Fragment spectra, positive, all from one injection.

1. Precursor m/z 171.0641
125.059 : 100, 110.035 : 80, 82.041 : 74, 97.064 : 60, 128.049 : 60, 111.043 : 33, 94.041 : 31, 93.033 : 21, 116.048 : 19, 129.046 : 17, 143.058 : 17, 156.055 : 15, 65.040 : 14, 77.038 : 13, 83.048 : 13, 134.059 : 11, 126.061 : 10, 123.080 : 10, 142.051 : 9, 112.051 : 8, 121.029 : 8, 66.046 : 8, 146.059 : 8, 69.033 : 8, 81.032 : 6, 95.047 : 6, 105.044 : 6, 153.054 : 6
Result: Precursor loses CH2O2 to 125.059, C2H4O2 to 111.043, C2H2O3 to 97.064. Fragments with one fitting formula: 156.055 C9H6N3+, 128.049 C9H6N+, 125.059 C7H9O2+, 111.043 C6H7O2+, 110.035 C4H4N3O+, 105.044 C6H5N2+, 97.064 C6H9O+, 69.033 C4H5O+. It comes off at 151 s.

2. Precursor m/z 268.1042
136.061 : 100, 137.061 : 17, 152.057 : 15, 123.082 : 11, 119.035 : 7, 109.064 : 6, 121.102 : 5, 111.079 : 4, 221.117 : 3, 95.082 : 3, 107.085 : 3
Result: Tentatively Adenosine, Nc1ncnc2c1ncn2C1OC(CO)C(O)C1O (C10H13N5O4, [M+H]+). It comes off at 24 s.
Candidates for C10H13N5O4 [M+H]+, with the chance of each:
- Adenosine, Nc1ncnc2c1ncn2C1OC(CO)C(O)C1O, p=0.56
- other, p=0.44
Peak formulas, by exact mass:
- 109.064 C7H9O+
- 119.035 C5H3N4+
- 136.061 C5H6N5+
- 152.057 C5H6N5O+

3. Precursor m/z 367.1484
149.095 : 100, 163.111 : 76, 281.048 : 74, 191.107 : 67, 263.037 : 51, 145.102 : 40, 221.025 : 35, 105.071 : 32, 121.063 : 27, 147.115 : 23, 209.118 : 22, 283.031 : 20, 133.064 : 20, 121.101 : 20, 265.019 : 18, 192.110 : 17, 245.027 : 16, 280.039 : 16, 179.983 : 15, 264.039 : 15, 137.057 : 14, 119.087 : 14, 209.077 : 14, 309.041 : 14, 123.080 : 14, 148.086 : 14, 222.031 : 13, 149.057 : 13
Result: Fragments with one fitting formula: 163.111 C11H15O+, 148.086 C8H10N3+, 123.080 C8H11O+, 121.101 C9H13+. It comes off at 131 s.

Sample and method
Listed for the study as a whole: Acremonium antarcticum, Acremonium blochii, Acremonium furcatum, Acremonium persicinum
Mass spectrometer: impact HD
Preparation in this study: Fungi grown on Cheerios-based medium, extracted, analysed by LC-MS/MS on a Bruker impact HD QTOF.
Medium: Cheerios-based medium
Method: LC-MS/MS, Bruker impact HD
Project: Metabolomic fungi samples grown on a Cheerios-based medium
Keywords: Metabolomic, fungi, Microbes, Cheerios
